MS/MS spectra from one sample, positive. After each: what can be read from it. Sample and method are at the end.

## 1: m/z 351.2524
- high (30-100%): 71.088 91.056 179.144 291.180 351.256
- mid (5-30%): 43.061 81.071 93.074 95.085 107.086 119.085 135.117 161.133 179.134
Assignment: Fragments with one fitting formula: 135.117 C10H15+, 107.086 C8H11+, 81.071 C6H9+. Formula: undetermined. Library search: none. RT 6.7 min.

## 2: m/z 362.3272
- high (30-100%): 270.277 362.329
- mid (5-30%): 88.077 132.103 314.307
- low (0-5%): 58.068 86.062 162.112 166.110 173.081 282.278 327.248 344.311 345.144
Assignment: Composition C20H44NO4+; not identified further. This scan alone may not settle the call. RT 6.7 min.

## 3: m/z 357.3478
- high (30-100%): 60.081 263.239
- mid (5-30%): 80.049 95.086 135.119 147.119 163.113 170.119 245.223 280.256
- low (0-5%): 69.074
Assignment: Tentative composition C21H45N2O2+. This scan alone may not settle the call. Much of the strong signal is not assigned to this ion. RT 6.7 min.

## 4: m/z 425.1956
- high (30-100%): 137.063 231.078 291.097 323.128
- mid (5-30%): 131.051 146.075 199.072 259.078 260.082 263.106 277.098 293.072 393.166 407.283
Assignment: Composition C25H29O6+; not identified further. This scan alone may not settle the call. Much of the strong signal is not assigned to this ion. RT 6.7 min.

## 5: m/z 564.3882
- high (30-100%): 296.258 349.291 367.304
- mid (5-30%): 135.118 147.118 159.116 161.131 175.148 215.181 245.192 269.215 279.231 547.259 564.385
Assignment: Tentative composition C32H54NO7+. RT 6.9 min.

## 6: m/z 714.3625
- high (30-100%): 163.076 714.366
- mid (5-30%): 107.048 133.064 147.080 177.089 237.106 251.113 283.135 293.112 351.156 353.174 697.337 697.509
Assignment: Losses from the precursor: NH3 to 697.337. Formula: undetermined. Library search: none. RT 6.7 min.

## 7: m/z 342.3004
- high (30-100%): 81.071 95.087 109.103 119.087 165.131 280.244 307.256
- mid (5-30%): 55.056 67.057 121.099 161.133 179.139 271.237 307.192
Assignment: Tentative composition C20H40NO3+. Much of the strong signal is not assigned to this ion. RT 6.8 min.

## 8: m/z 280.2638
- high (30-100%): 55.057 67.056 [C5H7+] 69.071 [C5H9+] 79.055 [C6H7+] 81.071 [C6H9+] 83.086 [C6H11+] 91.054 [C7H7+] 93.070 [C7H9+] 95.086 [C7H11+] 109.101 [C8H13+] 133.102 [C10H13+] 245.226 [C18H29+ (loss of H2O + NH3)] 263.238 [C18H31O+ (loss of NH3)]
- mid (5-30%): 107.085 [C8H11+]
Assignment: Tentatively the lipid FA 18:2 amide (C18H33NO, [M+H]+). Confidence 0.66. RT 6.8 min.

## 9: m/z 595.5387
- high (30-100%): 280.264 [C18H34NO+]
- mid (5-30%): 245.226 [C18H29+] 263.238 [C18H31O+] 297.263
- low (0-5%): 296.258 298.265
Assignment: Tentative composition C36H71N2O4+. Confidence 0.65. RT 6.8 min.

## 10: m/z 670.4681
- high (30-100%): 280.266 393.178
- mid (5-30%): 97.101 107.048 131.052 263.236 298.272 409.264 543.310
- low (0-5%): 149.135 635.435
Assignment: Fragments with one fitting formula: 97.101 C7H13+. Formula candidates: C35H69NNaO7S+ 0.11. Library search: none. RT 6.7 min.

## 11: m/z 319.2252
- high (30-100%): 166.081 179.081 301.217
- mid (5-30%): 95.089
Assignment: Composition C18H32NaO3+; not identified further. Another ion of the same compound would help confirm this. RT 6.9 min.

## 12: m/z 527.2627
- high (30-100%): 137.060 [C8H9O2+] 161.060 [C10H9O2+] 259.078 [C18H11O2+] 291.099 323.132 393.157 [C20H25O8+]
- mid (5-30%): 179.070 [C10H11O3+] 187.071 199.075 [C13H11O2+] 295.133 [C19H19O3+] 425.193 [C25H29O6+] 425.216 [C22H33O8+] 449.306 474.284
Assignment: Tentative composition C30H39O8+. Confidence 0.70. RT 6.7 min.

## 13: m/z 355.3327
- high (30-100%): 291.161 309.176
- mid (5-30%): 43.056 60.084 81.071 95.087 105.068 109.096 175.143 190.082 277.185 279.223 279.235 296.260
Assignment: Tentative composition C21H43N2O2+. This scan alone may not settle the call. Much of the strong signal is not assigned to this ion. RT 6.7 min.

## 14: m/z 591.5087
- high (30-100%): 279.232 [C18H31O2+] 296.259 [C18H34NO2+]
- mid (5-30%): 95.085 [C7H11+] 261.225 294.241 [C18H32NO2+] 321.264
- low (0-5%): 161.134 [C12H17+] 163.153 277.219 278.237 280.270 294.258
Assignment: Tentative composition C36H67N2O4+. Another ion of the same compound would help confirm this. Confidence 0.62. RT 6.8 min.

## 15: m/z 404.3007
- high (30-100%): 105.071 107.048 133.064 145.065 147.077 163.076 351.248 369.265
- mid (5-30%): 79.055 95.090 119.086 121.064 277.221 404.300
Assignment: Losses from the precursor: H2O + NH3 to 369.265. Fragments with one fitting formula: 119.086 C9H11+, 79.055 C6H7+. Formula: undetermined. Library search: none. RT 6.8 min.

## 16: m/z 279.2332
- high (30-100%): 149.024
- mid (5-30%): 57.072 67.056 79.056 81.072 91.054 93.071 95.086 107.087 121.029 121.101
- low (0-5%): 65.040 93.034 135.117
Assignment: Composition C18H31O2+; not identified further. Much of the strong signal is not assigned to this ion. RT 6.7 min.

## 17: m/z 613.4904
- high (30-100%): 316.223 [C18H31NNaO2+] 318.245 [C20H32NO2+]
- mid (5-30%): 335.131 526.295 572.300
- low (0-5%): 182.089 280.265 317.231 572.271
Assignment: Tentative composition C36H66N2NaO4+. This scan alone may not settle the call. Confidence 0.81. RT 6.7 min.

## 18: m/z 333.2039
- high (30-100%): 67.059 79.056 [C6H7+] 81.071 [C6H9+] 91.055 [C7H7+] 123.117 [C9H15+] 149.132 280.266
Assignment: Tentative composition C18H30NaO4+. Another ion of the same compound would help confirm this. Confidence 0.73. RT 6.7 min.

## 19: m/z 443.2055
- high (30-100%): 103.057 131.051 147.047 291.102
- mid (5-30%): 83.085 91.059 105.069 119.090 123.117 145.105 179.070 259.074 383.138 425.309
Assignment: Composition C25H31O7+; not identified further. This scan alone may not settle the call. Much of the strong signal is not assigned to this ion. RT 6.7 min.

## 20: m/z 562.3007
- high (30-100%): 131.050 [C9H7O+] 161.061 [C10H9O2+] 163.076 [C10H11O2+] 179.071 [C10H11O3+] 291.100 [C19H15O3+] 323.125 393.169
- mid (5-30%): 103.055 [C8H7+] 133.065 [C9H9O+] 147.042 199.075 [C13H11O2+] 263.127 [C15H19O4+] 425.202 443.212
Assignment: [M+NH4]+ of C30H40O9; a weak lead is COc1cc(C(O)C(COC(=O)CC(C)C)Oc2ccc(C=CCOC(=O)CC(C)C)cc2OC)ccc1O or something close to it. Confidence 0.51. RT 6.7 min.
Candidates for C30H40O9 [M+NH4]+, with the chance of each: COc1cc(C(O)C(COC(=O)CC(C)C)Oc2ccc(C=CCOC(=O)CC(C)C)cc2OC)ccc1O (41%); none of these (59%)

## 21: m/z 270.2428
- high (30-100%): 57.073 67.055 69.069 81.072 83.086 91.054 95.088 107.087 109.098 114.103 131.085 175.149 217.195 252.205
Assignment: Tentative composition C16H32NO2+. RT 6.8 min.

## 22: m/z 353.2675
- high (30-100%): 67.056 79.054 [C6H7+] 81.071 [C6H9+] 91.057 93.070 [C7H9+] 95.087 [C7H11+] 107.086 [C8H11+] 123.116 131.083 187.148 [C14H19+] 201.170 261.227 275.192 353.264
Assignment: Ion C21H37O4+, likely [M+H]+ of C21H36O4; structure open. Confidence 0.82. RT 6.8 min.

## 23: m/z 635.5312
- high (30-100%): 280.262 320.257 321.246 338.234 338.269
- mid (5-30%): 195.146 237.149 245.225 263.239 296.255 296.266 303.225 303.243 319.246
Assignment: Formula: undetermined. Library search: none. RT 6.8 min.

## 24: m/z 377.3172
- high (30-100%): 80.050 [C5H6N+]
- mid (5-30%): 105.069 [C8H9+] 123.117 [C9H15+] 135.039 195.061
- low (0-5%): 143.084
Assignment: Composition C23H41N2O2+; not identified further. This scan alone may not settle the call. Confidence 0.95. RT 6.7 min.

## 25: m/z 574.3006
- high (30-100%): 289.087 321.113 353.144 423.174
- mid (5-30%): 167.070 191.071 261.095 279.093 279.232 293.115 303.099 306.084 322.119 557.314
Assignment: Composition C31H44NO9+; not identified further. RT 6.9 min.

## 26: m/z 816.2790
- high (30-100%): 309.076 [C18H13O5+] 816.284 [C50H42NO10+ precursor]
- mid (5-30%): 91.056 291.067 [C18H11O4+] 318.252 399.125 [C25H19O5+] 427.118 [C26H19O6+] 545.157 563.166 [C41H23O3+] 563.195 [C31H31O10+]
- low (0-5%): 163.081 291.057 321.066 434.129
Assignment: Tentative composition C50H42NO10+. Confidence 0.65. RT 6.8 min.
Candidates for C50H38O10 [M+NH4]+, with the chance of each: O=C(Cc1ccccc1)Oc1c(OC(=O)Cc2ccccc2)c(-c2ccc(O)cc2)c(OC(=O)Cc2ccccc2)c(OC(=O)Cc2ccccc2)c1-c1ccc(O)cc1 (51%); none of these (49%)

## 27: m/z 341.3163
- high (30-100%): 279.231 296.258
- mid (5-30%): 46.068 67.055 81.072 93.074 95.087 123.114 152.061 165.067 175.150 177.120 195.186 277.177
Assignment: Losses from the precursor: C2H7N to 296.258. Fragments with one fitting formula: 95.087 C7H11+, 67.055 C5H7+. Formula candidates: C20H41N2O2+ 0.19. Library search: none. RT 6.8 min.

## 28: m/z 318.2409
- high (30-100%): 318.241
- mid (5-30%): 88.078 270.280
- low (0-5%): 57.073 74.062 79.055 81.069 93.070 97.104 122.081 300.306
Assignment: Composition C18H33NNaO2+; not identified further. Another ion of the same compound would help confirm this. RT 6.8 min.

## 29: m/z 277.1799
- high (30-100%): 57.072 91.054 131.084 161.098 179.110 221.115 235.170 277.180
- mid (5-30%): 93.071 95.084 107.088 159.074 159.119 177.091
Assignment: Composition C17H25O3+; not identified further. This scan alone may not settle the call. RT 6.8 min.

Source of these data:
Source given for the study: unidentified soil organisms
Mass spectrometer: TripleTOF 5600
Material: soil
Method: positive mode, TripleTOF 5600
Study: Nitrogen deposition soil samples
